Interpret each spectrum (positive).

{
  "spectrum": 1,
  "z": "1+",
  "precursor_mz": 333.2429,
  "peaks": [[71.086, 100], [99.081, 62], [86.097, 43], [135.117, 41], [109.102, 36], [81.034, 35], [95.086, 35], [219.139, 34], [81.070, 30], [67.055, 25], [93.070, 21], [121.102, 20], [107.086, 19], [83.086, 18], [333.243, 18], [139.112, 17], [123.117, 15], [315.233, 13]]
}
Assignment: Mass differences fit H2O to 315.233. By mass alone: 139.112 C9H15O+, 135.117 C10H15+, 123.117 C9H15+, 121.102 C9H13+, 109.102 C8H13+, 107.086 C8H11+, 99.081 C6H11O+, 95.086 C7H11+, 93.070 C7H9+, 86.097 C5H12N+, 83.086 C6H11+, 81.070 C6H9+, 81.034 C5H5O+, 71.086 C5H11+, 67.055 C5H7+. Commonly read as 86.097 (leucine or isoleucine immonium), though other structures fit. Retention 283 s.

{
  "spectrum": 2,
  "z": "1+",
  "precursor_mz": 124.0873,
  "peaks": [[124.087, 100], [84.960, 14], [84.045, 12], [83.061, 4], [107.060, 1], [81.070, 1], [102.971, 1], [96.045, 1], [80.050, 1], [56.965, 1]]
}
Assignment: The ion is C6H10N3+. May be an in-source fragment. Retention 283 s.

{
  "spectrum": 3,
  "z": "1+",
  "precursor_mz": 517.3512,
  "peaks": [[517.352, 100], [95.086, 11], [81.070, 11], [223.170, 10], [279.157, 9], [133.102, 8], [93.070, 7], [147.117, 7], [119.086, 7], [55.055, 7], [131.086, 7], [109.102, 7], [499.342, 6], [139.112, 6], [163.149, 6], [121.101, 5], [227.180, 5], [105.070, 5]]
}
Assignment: Tentative composition C29H50NaO6+. Confidence 0.55. Retention 284 s.
Peak assignments: 55.055 C4H7+; 81.070 C6H9+; 93.070 C7H9+; 95.086 C7H11+; 105.070 C8H9+; 109.102 C8H13+; 119.086 C9H11+; 121.101 C9H13+; 131.086 C10H11+; 133.102 C10H13+; 139.112 C9H15O+; 147.117 C11H15+; 163.149 C12H19+; 223.170 C14H23O2+; 227.180 C17H23+; 279.157 C14H24NaO4+; 499.342 C29H48NaO5+ (H2O lost); 517.352 C29H50NaO6+ precursor

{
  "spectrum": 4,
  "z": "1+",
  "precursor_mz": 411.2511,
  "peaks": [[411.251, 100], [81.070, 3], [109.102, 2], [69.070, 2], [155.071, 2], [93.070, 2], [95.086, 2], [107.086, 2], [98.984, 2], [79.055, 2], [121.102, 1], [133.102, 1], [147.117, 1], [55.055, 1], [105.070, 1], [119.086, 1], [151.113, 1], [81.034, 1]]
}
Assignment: Tentative composition C24H36NaO4+. Confidence 0.55. Retention 286 s.
Peak assignments: 55.055 C4H7+; 69.070 C5H9+; 79.055 C6H7+; 81.034 C5H5O+; 81.070 C6H9+; 93.070 C7H9+; 95.086 C7H11+; 105.070 C8H9+; 107.086 C8H11+; 109.102 C8H13+; 119.086 C9H11+; 121.102 C9H13+; 133.102 C10H13+; 147.117 C11H15+; 151.113 C10H15O+; 155.071 C8H11O3+; 411.251 C24H36NaO4+ precursor

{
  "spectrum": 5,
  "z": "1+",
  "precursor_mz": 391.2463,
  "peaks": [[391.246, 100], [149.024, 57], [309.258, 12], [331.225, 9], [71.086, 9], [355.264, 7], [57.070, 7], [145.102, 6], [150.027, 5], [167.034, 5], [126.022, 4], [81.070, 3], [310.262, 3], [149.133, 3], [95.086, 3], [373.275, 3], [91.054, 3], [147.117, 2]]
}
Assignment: C21H36NaO5+; most likely C21H36O5 as [M+Na]+. No structure assigned. Confidence 0.80. Retention 287 s.
Peak assignments: 57.070 C4H9+; 71.086 C5H11+; 81.070 C6H9+; 91.054 C7H7+; 95.086 C7H11+; 145.102 C11H13+; 147.117 C11H15+; 149.024 C8H5O3+; 149.133 C11H17+; 167.034 C8H7O4+; 331.225 C19H32NaO3+ (C2H4O2 lost); 391.246 C21H36NaO5+ precursor

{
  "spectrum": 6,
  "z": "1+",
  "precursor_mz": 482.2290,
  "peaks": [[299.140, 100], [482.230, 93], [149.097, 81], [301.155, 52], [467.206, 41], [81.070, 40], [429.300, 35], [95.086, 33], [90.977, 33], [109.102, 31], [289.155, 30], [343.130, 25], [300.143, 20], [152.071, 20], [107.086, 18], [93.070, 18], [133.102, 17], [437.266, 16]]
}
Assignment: By mass alone: 152.071 C8H10NO2+, 149.097 C10H13O+, 133.102 C10H13+, 109.102 C8H13+, 107.086 C8H11+, 95.086 C7H11+, 93.070 C7H9+, 81.070 C6H9+. Tentative formulas, best first: C26H32N3O6+ (82% of fragment height). Retention 289 s.

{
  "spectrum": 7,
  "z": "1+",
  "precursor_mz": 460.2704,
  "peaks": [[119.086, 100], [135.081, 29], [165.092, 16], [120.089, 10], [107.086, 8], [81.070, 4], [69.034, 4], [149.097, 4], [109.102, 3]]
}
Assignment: By mass alone: 135.081 C9H11O+, 119.086 C9H11+, 107.086 C8H11+. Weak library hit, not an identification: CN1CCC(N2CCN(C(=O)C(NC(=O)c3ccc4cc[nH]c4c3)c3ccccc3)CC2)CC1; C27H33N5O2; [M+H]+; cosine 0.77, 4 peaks. Retention 289 s.

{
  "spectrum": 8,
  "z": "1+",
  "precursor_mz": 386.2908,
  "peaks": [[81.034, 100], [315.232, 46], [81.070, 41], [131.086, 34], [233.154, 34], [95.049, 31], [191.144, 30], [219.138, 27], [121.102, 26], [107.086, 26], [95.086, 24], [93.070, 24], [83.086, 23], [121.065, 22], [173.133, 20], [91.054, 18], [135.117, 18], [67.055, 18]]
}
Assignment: C21H40NO5+; most likely C21H36O5 as [M+NH4]+. No structure assigned. Confidence 0.88. Retention 289 s.
Peak assignments: 67.055 C5H7+; 81.034 C5H5O+; 81.070 C6H9+; 83.086 C6H11+; 91.054 C7H7+; 93.070 C7H9+; 95.049 C6H7O+; 95.086 C7H11+; 107.086 C8H11+; 121.065 C8H9O+; 121.102 C9H13+; 131.086 C10H11+; 135.117 C10H15+; 173.133 C13H17+; 191.144 C13H19O+ (C8H21NO4 lost); 315.232 C21H31O2+ (H9NO3 lost)

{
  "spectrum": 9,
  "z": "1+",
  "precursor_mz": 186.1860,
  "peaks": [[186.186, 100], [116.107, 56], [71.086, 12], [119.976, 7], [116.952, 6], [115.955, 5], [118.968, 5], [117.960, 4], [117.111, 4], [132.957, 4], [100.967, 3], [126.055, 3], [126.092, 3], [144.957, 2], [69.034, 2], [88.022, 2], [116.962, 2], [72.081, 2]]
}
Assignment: C11H24NO+; most likely C11H23NO as [M+H]+. No structure assigned. Confidence 0.87. Retention 289 s.
Chance of each structure for C11H23NO [M+H]+: CCC(C)CNC(=O)C(C)C(C)C (in silico), p=8%; N-[(2S)-2-methylbutyl]hexanamide, CCCCCC(=O)NCC(C)CC, p=7%; 3-methyl-N-(2-methylbutyl)pentanamide, CCC(C)CNC(=O)CC(C)CC, p=6%; N-pentylhexanamide, CCCCCNC(=O)CCCCC, p=3%; not listed, p=76%
Peak assignments: 71.086 C5H11+ (C6H13NO lost); 116.107 C6H14NO+ (C5H10 lost); 186.186 C11H24NO+ precursor

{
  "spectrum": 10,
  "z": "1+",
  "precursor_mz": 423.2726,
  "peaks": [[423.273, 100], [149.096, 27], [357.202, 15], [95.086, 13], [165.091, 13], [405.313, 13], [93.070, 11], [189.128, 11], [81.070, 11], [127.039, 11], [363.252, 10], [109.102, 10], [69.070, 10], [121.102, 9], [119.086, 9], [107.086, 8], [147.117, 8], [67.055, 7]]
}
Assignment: Tentative composition C22H40NaO6+. This ion alone may not settle the call. Confidence 0.82. Retention 290 s.
Peak assignments: 67.055 C5H7+; 69.070 C5H9+; 81.070 C6H9+; 93.070 C7H9+; 95.086 C7H11+; 107.086 C8H11+; 109.102 C8H13+; 119.086 C9H11+; 121.102 C9H13+; 127.039 C6H7O3+; 147.117 C11H15+; 149.096 C10H13O+; 165.091 C10H13O2+; 189.128 C13H17O+; 363.252 C20H36NaO4+ (C2H4O2 lost); 423.273 C22H40NaO6+ precursor

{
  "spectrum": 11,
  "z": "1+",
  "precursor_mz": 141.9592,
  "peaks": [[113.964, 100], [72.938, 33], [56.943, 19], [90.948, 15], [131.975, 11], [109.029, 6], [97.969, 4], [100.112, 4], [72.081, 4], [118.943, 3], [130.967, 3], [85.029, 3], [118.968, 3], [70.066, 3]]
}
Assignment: Likely inorganic or metal-containing ion. Confidence 0.80. Retention 290 s.

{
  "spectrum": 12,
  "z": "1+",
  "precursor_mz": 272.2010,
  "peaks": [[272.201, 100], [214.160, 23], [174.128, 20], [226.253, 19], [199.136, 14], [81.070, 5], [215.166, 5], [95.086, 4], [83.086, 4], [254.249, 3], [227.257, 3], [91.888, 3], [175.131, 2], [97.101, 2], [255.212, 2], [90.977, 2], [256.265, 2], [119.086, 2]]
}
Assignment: C18H26NO+; most likely C18H25NO as [M+H]+. No structure assigned. Confidence 0.75. Retention 290 s.
Peak assignments: 81.070 C6H9+ (C12H17NO lost); 83.086 C6H11+ (C12H15NO lost); 95.086 C7H11+ (C11H15NO lost); 97.101 C7H13+ (C11H13NO lost); 119.086 C9H11+ (C9H15NO lost); 174.128 C12H16N+ (C6H10O lost); 199.136 C14H17N+•; 214.160 C15H20N+ (C3H6O lost); 272.201 C18H26NO+ precursor

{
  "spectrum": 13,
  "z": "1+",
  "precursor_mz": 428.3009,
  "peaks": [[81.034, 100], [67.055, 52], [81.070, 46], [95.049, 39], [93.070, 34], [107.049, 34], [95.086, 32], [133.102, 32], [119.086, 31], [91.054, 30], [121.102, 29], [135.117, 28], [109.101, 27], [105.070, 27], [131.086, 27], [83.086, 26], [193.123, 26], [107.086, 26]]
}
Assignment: C23H42NO6+; most likely C23H38O6 as [M+NH4]+. No structure assigned. Confidence 0.78. Retention 291 s.
Peak assignments: 67.055 C5H7+; 81.034 C5H5O+; 81.070 C6H9+; 83.086 C6H11+; 91.054 C7H7+; 93.070 C7H9+; 95.049 C6H7O+; 95.086 C7H11+; 105.070 C8H9+; 107.049 C7H7O+; 107.086 C8H11+; 109.101 C8H13+; 119.086 C9H11+; 121.102 C9H13+; 131.086 C10H11+; 133.102 C10H13+; 135.117 C10H15+; 193.123 C12H17O2+

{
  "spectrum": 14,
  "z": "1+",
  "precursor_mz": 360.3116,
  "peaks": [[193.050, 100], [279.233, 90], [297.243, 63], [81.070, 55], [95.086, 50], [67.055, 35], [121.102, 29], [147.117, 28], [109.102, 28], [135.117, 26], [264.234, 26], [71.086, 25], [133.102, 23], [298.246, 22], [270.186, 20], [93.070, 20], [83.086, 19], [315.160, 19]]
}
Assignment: Tentative composition C20H42NO4+. Confidence 0.77. Retention 291 s.
Peak assignments: 67.055 C5H7+; 71.086 C5H11+; 81.070 C6H9+; 83.086 C6H11+; 93.070 C7H9+; 95.086 C7H11+; 109.102 C8H13+; 121.102 C9H13+; 133.102 C10H13+; 135.117 C10H15+; 147.117 C11H15+; 264.234 C17H30NO+ (C3H12O3 lost); 279.233 C18H31O2+ (C2H11NO2 lost); 297.243 C18H33O3+ (C2H9NO lost)

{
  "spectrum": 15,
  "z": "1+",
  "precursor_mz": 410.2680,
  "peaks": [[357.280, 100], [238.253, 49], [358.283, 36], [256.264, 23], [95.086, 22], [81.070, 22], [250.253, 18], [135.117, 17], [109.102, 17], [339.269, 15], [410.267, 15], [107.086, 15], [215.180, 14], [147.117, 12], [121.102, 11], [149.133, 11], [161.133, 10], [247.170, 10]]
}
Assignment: Tentative composition C19H41NO6P+. A better scan would help confirm this. Confidence 0.77. Retention 293 s.
Peak assignments: 81.070 C6H9+; 95.086 C7H11+; 107.086 C8H11+; 109.102 C8H13+; 121.102 C9H13+; 135.117 C10H15+; 147.117 C11H15+; 149.133 C11H17+; 161.133 C12H17+; 215.180 C16H23+ (C3H18NO6P lost); 238.253 C16H32N+ (C3H9O6P lost); 247.170 C16H23O2+ (C3H18NO4P lost); 250.253 C17H32N+ (C2H9O6P lost); 256.264 C16H34NO+ (C3H7O5P lost); 410.267 C19H41NO6P+ precursor

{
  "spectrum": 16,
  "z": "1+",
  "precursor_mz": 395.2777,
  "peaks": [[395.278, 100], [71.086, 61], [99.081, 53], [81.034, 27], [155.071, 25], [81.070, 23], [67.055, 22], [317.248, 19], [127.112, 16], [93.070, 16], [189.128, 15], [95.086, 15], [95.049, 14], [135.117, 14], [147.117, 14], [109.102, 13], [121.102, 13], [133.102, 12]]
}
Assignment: Tentative composition C21H40NaO5+. This ion alone may not settle the call. Confidence 0.62. Retention 293 s.
Peak assignments: 67.055 C5H7+; 71.086 C5H11+; 81.034 C5H5O+; 81.070 C6H9+; 93.070 C7H9+; 95.049 C6H7O+; 95.086 C7H11+; 99.081 C6H11O+; 109.102 C8H13+; 121.102 C9H13+; 127.112 C8H15O+; 133.102 C10H13+; 135.117 C10H15+; 147.117 C11H15+; 155.071 C8H11O3+; 189.128 C13H17O+; 317.248 C21H33O2+ (H7NaO3 lost); 395.278 C21H40NaO5+ precursor

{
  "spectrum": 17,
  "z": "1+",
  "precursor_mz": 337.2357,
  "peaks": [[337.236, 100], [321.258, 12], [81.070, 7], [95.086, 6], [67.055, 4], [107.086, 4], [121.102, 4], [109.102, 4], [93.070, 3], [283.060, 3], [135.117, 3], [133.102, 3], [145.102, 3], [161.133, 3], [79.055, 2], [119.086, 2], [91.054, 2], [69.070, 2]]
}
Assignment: Tentative composition C18H34NaO4+. This ion alone may not settle the call. Confidence 0.63. Retention 294 s.
Peak assignments: 67.055 C5H7+; 69.070 C5H9+; 79.055 C6H7+; 81.070 C6H9+; 91.054 C7H7+; 93.070 C7H9+; 95.086 C7H11+; 107.086 C8H11+; 109.102 C8H13+; 119.086 C9H11+; 121.102 C9H13+; 133.102 C10H13+; 135.117 C10H15+; 145.102 C11H13+ (C7H21NaO4 lost); 161.133 C12H17+ (C6H17NaO4 lost); 337.236 C18H34NaO4+ precursor

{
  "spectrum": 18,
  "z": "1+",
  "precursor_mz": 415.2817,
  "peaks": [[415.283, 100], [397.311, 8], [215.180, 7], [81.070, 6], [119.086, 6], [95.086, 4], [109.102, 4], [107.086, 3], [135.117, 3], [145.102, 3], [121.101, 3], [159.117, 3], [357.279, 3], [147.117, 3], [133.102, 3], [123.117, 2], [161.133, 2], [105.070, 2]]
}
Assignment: The ion is C24H40NaO4+. A better scan would help confirm this. Confidence 0.92. Retention 296 s.
Peak assignments: 81.070 C6H9+; 95.086 C7H11+; 105.070 C8H9+; 107.086 C8H11+; 109.102 C8H13+; 119.086 C9H11+; 121.101 C9H13+; 123.117 C9H15+; 133.102 C10H13+; 135.117 C10H15+; 145.102 C11H13+; 147.117 C11H15+; 159.117 C12H15+; 161.133 C12H17+; 215.180 C16H23+; 357.279 C24H37O2+ (H3NaO2 lost); 415.283 C24H40NaO4+ precursor

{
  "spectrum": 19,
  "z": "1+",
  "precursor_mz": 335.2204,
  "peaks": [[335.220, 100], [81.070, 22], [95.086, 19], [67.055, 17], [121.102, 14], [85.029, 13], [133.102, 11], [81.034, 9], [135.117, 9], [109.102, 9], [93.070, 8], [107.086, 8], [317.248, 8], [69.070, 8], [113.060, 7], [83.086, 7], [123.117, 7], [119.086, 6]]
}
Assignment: C18H32NaO4+; most likely C18H32O4 as [M+Na]+. No structure assigned. Confidence 0.72. Retention 297 s.
Peak assignments: 67.055 C5H7+; 69.070 C5H9+; 81.034 C5H5O+; 81.070 C6H9+; 83.086 C6H11+; 85.029 C4H5O2+; 93.070 C7H9+; 95.086 C7H11+; 107.086 C8H11+; 109.102 C8H13+; 113.060 C6H9O2+; 119.086 C9H11+; 121.102 C9H13+; 123.117 C9H15+; 133.102 C10H13+; 135.117 C10H15+; 335.220 C18H32NaO4+ precursor

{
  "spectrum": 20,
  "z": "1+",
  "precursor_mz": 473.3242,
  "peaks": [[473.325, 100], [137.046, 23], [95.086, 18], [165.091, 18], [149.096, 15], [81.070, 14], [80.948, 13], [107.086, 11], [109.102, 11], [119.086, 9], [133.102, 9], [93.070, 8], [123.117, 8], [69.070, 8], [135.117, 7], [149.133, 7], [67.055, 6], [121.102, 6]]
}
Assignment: The ion is C27H46NaO5+. Likely class: Steroids and steroid derivatives. This ion alone may not settle the call. Confidence 0.96. Retention 298 s.
Peak assignments: 67.055 C5H7+; 69.070 C5H9+; 81.070 C6H9+; 93.070 C7H9+; 95.086 C7H11+; 107.086 C8H11+; 109.102 C8H13+; 119.086 C9H11+; 121.102 C9H13+; 123.117 C9H15+; 133.102 C10H13+; 135.117 C10H15+; 149.096 C10H13O+; 149.133 C11H17+; 165.091 C10H13O2+; 473.325 C27H46NaO5+ precursor

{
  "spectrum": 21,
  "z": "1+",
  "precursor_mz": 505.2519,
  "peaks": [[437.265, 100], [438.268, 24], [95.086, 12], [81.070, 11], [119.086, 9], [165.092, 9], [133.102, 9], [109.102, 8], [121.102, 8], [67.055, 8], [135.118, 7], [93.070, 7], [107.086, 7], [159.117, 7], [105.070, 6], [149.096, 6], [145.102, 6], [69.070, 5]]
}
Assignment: By mass alone: 165.092 C10H13O2+, 159.117 C12H15+, 149.096 C10H13O+, 145.102 C11H13+, 135.118 C10H15+, 133.102 C10H13+, 121.102 C9H13+, 119.086 C9H11+, 109.102 C8H13+, 107.086 C8H11+, 105.070 C8H9+, 95.086 C7H11+, 93.070 C7H9+, 81.070 C6H9+, 69.070 C5H9+, 67.055 C5H7+. Retention 299 s.

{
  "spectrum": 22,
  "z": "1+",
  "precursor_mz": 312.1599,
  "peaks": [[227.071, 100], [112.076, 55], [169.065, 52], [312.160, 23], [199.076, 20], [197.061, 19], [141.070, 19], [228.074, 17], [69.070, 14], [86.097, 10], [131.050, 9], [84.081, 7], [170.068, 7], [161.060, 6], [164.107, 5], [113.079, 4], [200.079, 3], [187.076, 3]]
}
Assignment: Likely Piperettine, O=C(C=CC=CC=Cc1ccc2c(c1)OCO2)N1CCCCC1 (C19H21NO3, [M+H]+). Likely class: Benzodioxoles. Confidence 0.72. Retention 299 s.
Chance of each structure for C19H21NO3 [M+H]+: Piperettine, O=C(C=CC=CC=Cc1ccc2c(c1)OCO2)N1CCCCC1, p=72%; not listed, p=28%
Peak assignments: 69.070 C5H9+; 84.081 C5H10N+ tetrahydropyridinium (piperidine type); 86.097 C5H12N+ (*N1CCCCC1); 112.076 C6H10NO+ (*C(=O)N1CCCCC1); 131.050 C9H7O+ (C10H15NO2 lost); 141.070 C11H9+ (C8H13NO3 lost); 161.060 C10H9O2+ (C9H13NO lost); 164.107 C10H14NO+ (*C=CC=CC(=O)N1CCCCC1); 169.065 C12H9O+ (C7H13NO2 lost); 197.061 C13H9O2+ (C6H13NO lost); 199.076 C13H11O2+ (*C=CC=CC=Cc1ccc2c(c1)OCO2); 227.071 C14H11O3+ (*C(=O)C=CC=CC=Cc1ccc2c(c1)OCO2); 312.160 C19H22NO3+ precursor

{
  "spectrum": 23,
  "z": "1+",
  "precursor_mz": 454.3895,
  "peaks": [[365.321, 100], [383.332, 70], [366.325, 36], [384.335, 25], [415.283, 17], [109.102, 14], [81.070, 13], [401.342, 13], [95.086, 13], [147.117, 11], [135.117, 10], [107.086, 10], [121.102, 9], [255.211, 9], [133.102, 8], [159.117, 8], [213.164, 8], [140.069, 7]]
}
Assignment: [M+NH4]+ of C27H48O4; probably 5beta-cholestane-3alpha,7alpha,12alpha,26-tetrol, CC(CO)CCCC(C)C1CCC2C3C(O)CC4CC(O)CCC4(C)C3CC(O)C12C or a near isomer. Likely class: Steroids and steroid derivatives. Confidence 0.88. Retention 299 s.
Chance of each structure for C27H48O4 [M+NH4]+: Cholestane-3,7,12,25-tetrol, CC(CCCC(C)(C)O)C1CCC2C3C(O)CC4CC(O)CCC4(C)C3CC(O)C12C, p=11%; 5beta-cholestane-3alpha,7alpha,12alpha,26-tetrol, CC(CO)CCCC(C)C1CCC2C3C(O)CC4CC(O)CCC4(C)C3CC(O)C12C, p=8%; 5beta-cholestane-3alpha,7alpha,12alpha,24-tetrol, CC(C)C(O)CCC(C)C1CCC2C3C(O)CC4CC(O)CCC4(C)C3CC(O)C12C, p=5%; 5beta-Cholestane-3alpha,7alpha,12alpha,23-tetrol, CC(C)CC(O)CC(C)C1CCC2C3C(O)CC4CC(O)CCC4(C)C3CC(O)C12C, p=3%; not listed, p=73%
Peak assignments: 81.070 C6H9+; 95.086 C7H11+; 107.086 C8H11+; 109.102 C8H13+; 121.102 C9H13+; 133.102 C10H13+; 135.117 C10H15+; 147.117 C11H15+; 159.117 C12H15+; 213.164 C16H21+; 365.321 C27H41+ (H11NO4 lost); 383.332 C27H43O+ (H9NO3 lost); 401.342 C27H45O2+ (2 H2O + NH3 lost)

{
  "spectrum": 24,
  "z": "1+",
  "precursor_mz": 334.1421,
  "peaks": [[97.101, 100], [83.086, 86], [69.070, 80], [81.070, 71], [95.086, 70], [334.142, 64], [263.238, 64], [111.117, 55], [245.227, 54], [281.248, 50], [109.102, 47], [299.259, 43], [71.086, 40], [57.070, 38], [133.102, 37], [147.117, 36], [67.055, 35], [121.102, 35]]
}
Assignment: By mass alone: 147.117 C11H15+, 133.102 C10H13+, 121.102 C9H13+, 111.117 C8H15+, 109.102 C8H13+, 97.101 C7H13+, 95.086 C7H11+, 83.086 C6H11+, 81.070 C6H9+, 71.086 C5H11+, 69.070 C5H9+, 67.055 C5H7+, 57.070 C4H9+. Retention 299 s.

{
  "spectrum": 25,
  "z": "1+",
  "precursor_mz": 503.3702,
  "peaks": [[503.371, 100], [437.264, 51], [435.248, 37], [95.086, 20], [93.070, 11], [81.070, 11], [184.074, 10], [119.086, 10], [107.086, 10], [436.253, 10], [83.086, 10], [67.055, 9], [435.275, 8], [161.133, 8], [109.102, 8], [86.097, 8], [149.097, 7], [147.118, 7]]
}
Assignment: By mass alone: 161.133 C12H17+, 149.097 C10H13O+, 147.118 C11H15+, 119.086 C9H11+, 109.102 C8H13+, 107.086 C8H11+, 95.086 C7H11+, 93.070 C7H9+, 86.097 C5H12N+, 83.086 C6H11+, 81.070 C6H9+, 67.055 C5H7+. Retention 301 s.

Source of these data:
Source: Homo sapiens
Acquired on: Q Exactive
Run details: method: Q Exactive, C18 reverse phase, positive mode; material: feces; material form: lyophilized; treatment: omnivore diet; extract: methanol-water (1:1)
Dataset: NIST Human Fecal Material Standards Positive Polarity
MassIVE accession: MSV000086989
